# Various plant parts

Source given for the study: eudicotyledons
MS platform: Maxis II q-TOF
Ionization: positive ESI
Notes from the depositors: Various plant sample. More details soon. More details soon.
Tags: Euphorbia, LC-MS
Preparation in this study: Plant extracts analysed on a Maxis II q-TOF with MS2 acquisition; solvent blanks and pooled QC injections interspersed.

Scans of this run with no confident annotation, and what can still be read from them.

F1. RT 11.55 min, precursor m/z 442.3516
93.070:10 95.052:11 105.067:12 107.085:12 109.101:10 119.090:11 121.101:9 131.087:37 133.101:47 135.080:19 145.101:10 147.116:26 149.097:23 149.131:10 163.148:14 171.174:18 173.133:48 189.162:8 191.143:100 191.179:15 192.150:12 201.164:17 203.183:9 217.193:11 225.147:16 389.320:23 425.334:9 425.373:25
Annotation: Low-mass fragments fit 173.133 C13H17+, 171.174 C11H23O+, 163.148 C12H19+, 149.097 C10H13O+, 135.080 C9H11O+, 109.101 C8H13+, 107.085 C8H11+, 93.070 C7H9+. Tentative formulas, best first: C25H48NO5+ 0.40. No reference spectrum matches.

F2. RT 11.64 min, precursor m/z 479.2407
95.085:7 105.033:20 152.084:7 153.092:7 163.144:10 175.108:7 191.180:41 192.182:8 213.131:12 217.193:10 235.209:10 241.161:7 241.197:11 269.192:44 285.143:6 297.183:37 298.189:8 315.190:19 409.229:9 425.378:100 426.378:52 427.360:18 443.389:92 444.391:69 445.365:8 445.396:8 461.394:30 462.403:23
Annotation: Low-mass fragments fit 163.144 C7H19N2O2+, 95.085 C7H11+. No formula scored well. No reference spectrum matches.

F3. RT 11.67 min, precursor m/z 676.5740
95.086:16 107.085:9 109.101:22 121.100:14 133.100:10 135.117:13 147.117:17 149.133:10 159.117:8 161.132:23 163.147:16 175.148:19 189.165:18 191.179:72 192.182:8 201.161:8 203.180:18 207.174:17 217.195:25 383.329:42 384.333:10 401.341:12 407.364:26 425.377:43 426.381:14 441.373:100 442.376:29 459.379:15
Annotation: Low-mass fragments fit 163.147 C12H19+, 149.133 C11H17+, 109.101 C8H13+, 107.085 C8H11+, 95.086 C7H11+. No formula scored well. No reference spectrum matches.

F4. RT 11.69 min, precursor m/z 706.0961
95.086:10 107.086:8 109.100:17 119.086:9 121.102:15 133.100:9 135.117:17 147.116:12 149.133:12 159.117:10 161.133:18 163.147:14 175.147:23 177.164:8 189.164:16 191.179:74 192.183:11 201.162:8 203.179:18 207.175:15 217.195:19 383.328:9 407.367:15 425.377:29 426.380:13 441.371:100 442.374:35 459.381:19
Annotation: Low-mass fragments fit 163.147 C12H19+, 149.133 C11H17+, 119.086 C9H11+, 109.100 C8H13+, 107.086 C8H11+. No formula scored well. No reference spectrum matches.

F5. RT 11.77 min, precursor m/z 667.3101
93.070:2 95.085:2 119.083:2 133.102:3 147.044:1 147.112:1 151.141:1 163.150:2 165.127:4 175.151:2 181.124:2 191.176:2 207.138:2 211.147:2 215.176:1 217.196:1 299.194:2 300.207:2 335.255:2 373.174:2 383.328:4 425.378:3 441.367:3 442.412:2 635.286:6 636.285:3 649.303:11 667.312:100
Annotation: Neutral losses: H2O to 649.303, CH4O to 635.286. Low-mass fragments fit 95.085 C7H11+, 93.070 C7H9+. No formula scored well. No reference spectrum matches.

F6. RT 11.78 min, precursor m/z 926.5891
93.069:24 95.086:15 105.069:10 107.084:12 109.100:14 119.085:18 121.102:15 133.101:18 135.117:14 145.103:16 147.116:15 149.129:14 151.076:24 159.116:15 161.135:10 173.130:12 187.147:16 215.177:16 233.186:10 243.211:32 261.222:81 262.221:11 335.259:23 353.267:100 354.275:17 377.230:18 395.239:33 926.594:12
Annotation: Low-mass fragments fit 151.076 C9H11O2+, 119.085 C9H11+, 109.100 C8H13+, 105.069 C8H9+, 95.086 C7H11+, 93.069 C7H9+. No formula scored well. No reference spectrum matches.

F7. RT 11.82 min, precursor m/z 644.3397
81.072:5 105.033:9[C7H5O+] 105.069:5[C8H9+] 121.099:7 145.100:7 147.042:8 157.099:5 181.115:4 197.131:8[C15H17+] 209.132:12[C16H17+] 223.142:6 225.162:4[C17H21+] 265.195:63[C20H25+] 266.197:11 283.204:28[C20H27O+] 284.204:5 285.245:5 325.215:100[C22H29O2+] 326.214:10 343.228:8 439.327:5 447.252:4[C29H35O4+ (loss of C6H15NO6)]
Annotation: Likely formula C35H46O10 ([M+NH4]+, ion C35H50NO10+).

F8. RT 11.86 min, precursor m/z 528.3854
79.053:13[C6H7+] 81.070:26[C6H9+] 83.051:16 91.054:30[C7H7+] 93.068:27 95.048:14[C6H7O+] 95.087:15 105.069:27[C8H9+] 107.085:31[C8H11+] 109.064:24[C7H9O+] 119.086:17[C9H11+] 131.084:15[C10H11+] 133.103:23 135.081:15[C9H11O+] 137.099:15 145.101:43 147.119:18 149.095:21[C10H13O+] 157.101:19[C12H13+] 159.115:59 163.113:15 171.116:13[C13H15+] 174.040:18 277.180:100[C17H25O3+] 283.156:11[C18H21NO2+•] 321.314:14[C22H41O+] 512.357:25[C28H50NO7+ (loss of CH4)] 528.385:33[precursor]
Annotation: Best ion formula, uncertain: C29H54NO7+. Another ion of the same compound would help confirm this.
